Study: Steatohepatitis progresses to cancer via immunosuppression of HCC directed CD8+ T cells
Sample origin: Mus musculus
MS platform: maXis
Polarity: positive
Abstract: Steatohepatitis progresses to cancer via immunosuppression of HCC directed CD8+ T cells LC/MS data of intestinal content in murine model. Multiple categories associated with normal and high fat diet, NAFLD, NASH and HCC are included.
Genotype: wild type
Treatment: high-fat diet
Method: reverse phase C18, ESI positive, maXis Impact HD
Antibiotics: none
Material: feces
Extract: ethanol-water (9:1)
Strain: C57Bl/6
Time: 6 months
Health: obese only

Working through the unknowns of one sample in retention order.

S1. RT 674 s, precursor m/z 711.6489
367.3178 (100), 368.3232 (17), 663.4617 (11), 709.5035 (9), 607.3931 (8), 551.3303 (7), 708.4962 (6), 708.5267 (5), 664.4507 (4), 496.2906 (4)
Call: Ion formula probably C42H88NaO6+. This scan alone may not settle the call. Estimated probability 0.76.

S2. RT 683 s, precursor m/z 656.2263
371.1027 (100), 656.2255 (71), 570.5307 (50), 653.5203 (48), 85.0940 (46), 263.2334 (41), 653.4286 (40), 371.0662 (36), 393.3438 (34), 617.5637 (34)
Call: Unassigned.

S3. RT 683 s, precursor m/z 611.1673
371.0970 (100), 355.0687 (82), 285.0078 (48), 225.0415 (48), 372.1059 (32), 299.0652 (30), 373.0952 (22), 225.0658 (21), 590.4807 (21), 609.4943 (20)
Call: Ion formula probably C21H28N10O10P+. This spectrum alone may not be enough to confirm it. Estimated probability 0.56.

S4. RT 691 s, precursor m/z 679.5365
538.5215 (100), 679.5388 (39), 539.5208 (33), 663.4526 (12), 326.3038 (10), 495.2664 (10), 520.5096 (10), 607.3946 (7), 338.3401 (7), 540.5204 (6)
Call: Probably PE-Cer 34:0;O3, C36H75N2O7P, as [M+H]+. Estimated probability 0.72.
Annotated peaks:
  326.3038: C20H40NO2+
  338.3401: C22H44NO+
  520.5096: C34H66NO2+
  679.5388: C36H76N2O7P+ (precursor)

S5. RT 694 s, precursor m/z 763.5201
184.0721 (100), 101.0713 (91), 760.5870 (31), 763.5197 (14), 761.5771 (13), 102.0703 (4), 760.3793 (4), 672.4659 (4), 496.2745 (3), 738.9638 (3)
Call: Tentatively the lipid PS 33:2 (C39H72NO10P, [M+NH4]+). This scan alone may not settle the call. Estimated probability 0.52.
Annotated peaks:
  101.0713: C4H9N2O+
  184.0721: C5H15NO4P+
  763.5197: C39H76N2O10P+ (precursor)

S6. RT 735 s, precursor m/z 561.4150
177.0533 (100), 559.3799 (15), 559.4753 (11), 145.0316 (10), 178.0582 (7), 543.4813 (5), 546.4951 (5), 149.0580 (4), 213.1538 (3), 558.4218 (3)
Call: Ion C34H57O6+, likely [M+H]+ of C34H56O6; structure open. Likely class: Cinnamic acids and derivatives. Estimated probability 0.73.
Annotated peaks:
  177.0533: C10H9O3+

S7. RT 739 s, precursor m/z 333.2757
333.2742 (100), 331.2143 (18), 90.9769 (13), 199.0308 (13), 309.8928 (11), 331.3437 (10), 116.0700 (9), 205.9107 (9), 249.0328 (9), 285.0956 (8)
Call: The ion is C20H38NaO2+. Another ion of the same compound would help confirm this.

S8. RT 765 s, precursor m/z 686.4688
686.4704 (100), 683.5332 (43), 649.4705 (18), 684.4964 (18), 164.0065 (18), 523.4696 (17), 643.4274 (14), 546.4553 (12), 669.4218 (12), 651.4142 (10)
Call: Ion formula probably C35H70NNaO8P+.

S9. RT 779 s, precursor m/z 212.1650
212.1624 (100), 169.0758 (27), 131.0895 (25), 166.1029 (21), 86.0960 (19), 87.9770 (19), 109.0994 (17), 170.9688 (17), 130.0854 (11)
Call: Ion formula probably C12H22NO2+. This scan alone may not settle the call.

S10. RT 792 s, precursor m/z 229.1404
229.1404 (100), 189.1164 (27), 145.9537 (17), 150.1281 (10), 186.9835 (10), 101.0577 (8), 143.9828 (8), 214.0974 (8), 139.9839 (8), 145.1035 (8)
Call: Unknown.

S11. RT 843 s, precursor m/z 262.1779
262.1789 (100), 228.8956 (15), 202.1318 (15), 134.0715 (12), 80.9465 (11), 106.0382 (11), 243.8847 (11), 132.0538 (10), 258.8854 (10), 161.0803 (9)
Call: Ion formula probably C16H24NO2+. This scan alone may not settle the call.

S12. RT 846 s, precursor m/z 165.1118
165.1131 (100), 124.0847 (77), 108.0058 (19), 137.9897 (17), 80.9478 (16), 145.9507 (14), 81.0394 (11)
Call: Ion formula probably C8H13N4+. This scan alone may not settle the call.

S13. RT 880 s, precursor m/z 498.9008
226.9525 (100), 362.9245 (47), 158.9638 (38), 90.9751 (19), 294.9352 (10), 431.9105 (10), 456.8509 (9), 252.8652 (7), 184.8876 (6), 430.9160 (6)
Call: Likely inorganic or metal-containing ion. Estimated probability 0.80.

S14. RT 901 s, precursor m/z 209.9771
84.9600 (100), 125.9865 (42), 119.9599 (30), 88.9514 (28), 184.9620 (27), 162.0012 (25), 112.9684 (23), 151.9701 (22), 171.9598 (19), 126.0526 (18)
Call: Not annotated.
